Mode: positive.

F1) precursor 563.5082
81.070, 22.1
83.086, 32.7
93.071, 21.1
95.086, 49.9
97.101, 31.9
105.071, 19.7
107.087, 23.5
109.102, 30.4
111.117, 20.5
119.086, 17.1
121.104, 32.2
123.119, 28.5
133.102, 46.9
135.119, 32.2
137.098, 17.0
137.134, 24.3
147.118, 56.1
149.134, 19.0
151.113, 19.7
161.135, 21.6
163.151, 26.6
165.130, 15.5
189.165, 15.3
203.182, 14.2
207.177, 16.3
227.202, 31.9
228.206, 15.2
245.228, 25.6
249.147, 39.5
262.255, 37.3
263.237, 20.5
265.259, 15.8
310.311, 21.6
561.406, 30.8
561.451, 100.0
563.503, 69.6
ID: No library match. No confident formula. Fragments with one fitting formula: 163.151 C12H19+, 147.118 C11H15+, 137.134 C10H17+, 135.119 C10H15+, 123.119 C9H15+, 121.104 C9H13+, 111.117 C8H15+, 107.087 C8H11+, 105.071 C8H9+, 97.101 C7H13+, 93.071 C7H9+, 83.086 C6H11+. Eluted at 626 s.

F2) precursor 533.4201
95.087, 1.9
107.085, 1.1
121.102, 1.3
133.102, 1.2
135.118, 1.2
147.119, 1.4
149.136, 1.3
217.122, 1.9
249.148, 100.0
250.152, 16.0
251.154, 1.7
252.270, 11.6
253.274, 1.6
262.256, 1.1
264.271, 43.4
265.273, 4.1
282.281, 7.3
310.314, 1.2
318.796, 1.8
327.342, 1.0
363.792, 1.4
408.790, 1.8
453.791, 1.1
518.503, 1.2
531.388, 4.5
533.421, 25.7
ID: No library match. Candidate ion formulas, none certain: C28H57N2O7+ 0.15. Eluted at 623 s.

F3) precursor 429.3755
95.086, 1.6
135.081, 2.0
136.090, 2.3
137.097, 5.1 [C9H13O+]
139.078, 1.7
145.102, 1.3
149.098, 7.3 [C10H13O+]
150.101, 1.4
151.077, 1.9
159.119, 1.7
163.113, 10.2 [C11H15O+]
164.085, 14.6
165.092, 100.0 [C10H13O2+]
166.096, 10.7
173.098, 2.2
173.132, 1.4
175.112, 3.1
177.093, 13.5 [C11H13O2+]
177.129, 1.8
178.098, 1.8
179.107, 1.3
187.113, 2.8
189.128, 1.7
191.108, 9.9 [C12H15O2+]
192.112, 1.8
201.128, 2.7
203.107, 1.3
204.117, 1.3
205.124, 13.1 [C13H17O2+]
206.128, 2.6
215.145, 1.6
219.139, 6.7 [C14H19O2+]
233.156, 2.3
247.171, 2.0
275.201, 1.3
429.375, 8.7 [precursor]
ID: C29H49O2+; most likely C29H48O2 as [M+H]+. No structure assigned. Likely class: Prenol lipids. Eluted at 633 s.
Chance of each structure for C29H48O2 [M+H]+: C=C(C)CCCC(C)CCCC(C)CCCC1(C)CCc2c(C)c(O)c(C)c(C)c2O1: 30%; C=C(C)C(CCC(C)CCCC(C)C)CCC1(C)CCc2c(C)c(O)c(C)c(C)c2O1: 3%; none of these: 67%

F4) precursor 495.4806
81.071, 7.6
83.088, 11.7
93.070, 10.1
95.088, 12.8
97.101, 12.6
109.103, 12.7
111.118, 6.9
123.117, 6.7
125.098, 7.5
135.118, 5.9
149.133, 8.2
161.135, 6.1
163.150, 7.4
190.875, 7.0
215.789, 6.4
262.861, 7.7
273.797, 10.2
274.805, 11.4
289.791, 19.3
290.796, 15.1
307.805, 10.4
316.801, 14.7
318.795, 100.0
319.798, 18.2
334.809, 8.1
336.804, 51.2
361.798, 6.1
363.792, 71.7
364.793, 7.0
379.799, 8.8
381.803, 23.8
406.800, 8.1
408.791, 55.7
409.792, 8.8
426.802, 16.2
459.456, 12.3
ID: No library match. No confident formula. Fragments with one fitting formula: 163.150 C12H19+, 135.118 C10H15+, 111.118 C8H15+, 109.103 C8H13+, 97.101 C7H13+, 81.071 C6H9+. Eluted at 637 s.

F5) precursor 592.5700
95.086, 12.7 [C7H11+]
115.964, 17.8
117.961, 29.0
119.092, 10.6
119.958, 11.5
135.118, 11.3 [C10H15+]
199.001, 10.2
245.226, 16.8 [C18H29+]
252.232, 11.6 [C16H30NO+]
255.232, 42.5 [C16H31O2+]
262.253, 100.0 [C18H32N+]
263.160, 11.5
263.254, 36.1
280.267, 74.4 [C18H34NO+]
280.307, 12.2
281.049, 13.8
281.271, 26.7
283.270, 12.7
291.195, 31.0
292.300, 22.5 [C20H38N+]
298.275, 23.3 [C18H36NO2+]
308.302, 11.8
310.309, 13.9
355.081, 12.4
575.549, 11.0 [C38H71O3+ (loss of NH3)]
589.442, 21.9
589.488, 18.9
590.440, 13.4
ID: Likely the lipid Cer 38:2;O2 (C38H73NO3, [M+H]+). Eluted at 657 s.

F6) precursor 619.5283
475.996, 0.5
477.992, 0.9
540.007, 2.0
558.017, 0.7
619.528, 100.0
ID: Tentative composition C39H71O5+. This scan alone may not settle the call. Eluted at 723 s.

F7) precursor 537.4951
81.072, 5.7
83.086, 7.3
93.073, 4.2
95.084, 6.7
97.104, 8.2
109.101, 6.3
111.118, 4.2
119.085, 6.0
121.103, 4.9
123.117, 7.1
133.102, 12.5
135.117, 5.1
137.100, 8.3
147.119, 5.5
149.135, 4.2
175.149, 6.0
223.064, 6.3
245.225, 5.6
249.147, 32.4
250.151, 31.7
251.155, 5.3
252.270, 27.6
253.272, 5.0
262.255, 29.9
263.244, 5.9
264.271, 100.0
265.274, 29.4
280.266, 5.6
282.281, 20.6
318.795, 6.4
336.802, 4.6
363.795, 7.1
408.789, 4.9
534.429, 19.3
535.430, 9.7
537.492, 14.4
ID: Tentative composition C34H65O4+. This ion alone may not settle the call. Much of the strong signal is not assigned to this ion. Eluted at 624 s.

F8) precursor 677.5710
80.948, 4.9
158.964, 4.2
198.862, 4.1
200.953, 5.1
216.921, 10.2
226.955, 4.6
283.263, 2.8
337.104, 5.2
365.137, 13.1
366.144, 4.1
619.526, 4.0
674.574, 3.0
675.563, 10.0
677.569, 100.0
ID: Tentative composition C37H78N2O6P+. This scan alone may not settle the call. Eluted at 726 s.

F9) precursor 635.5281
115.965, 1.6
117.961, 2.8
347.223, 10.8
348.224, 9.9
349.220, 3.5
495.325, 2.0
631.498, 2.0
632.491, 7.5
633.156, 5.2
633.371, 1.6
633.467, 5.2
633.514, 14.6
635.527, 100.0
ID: Tentative composition C39H71O6+. Eluted at 674 s.

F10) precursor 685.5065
399.221, 3.0
400.222, 2.1
401.233, 100.0 [C22H34NaO5+]
402.236, 28.5
403.243, 3.4
682.566, 1.9
683.494, 5.4
683.549, 6.6
685.506, 60.1 [precursor]
ID: Tentative composition C40H70NaO7+. Eluted at 629 s.

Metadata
Sample origin: Homo sapiens
Instrument: maXis
Treatment: before probiotic supplement
Method: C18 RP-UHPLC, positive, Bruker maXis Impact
Clinical group: pregnant
Material: rectal swab
Title: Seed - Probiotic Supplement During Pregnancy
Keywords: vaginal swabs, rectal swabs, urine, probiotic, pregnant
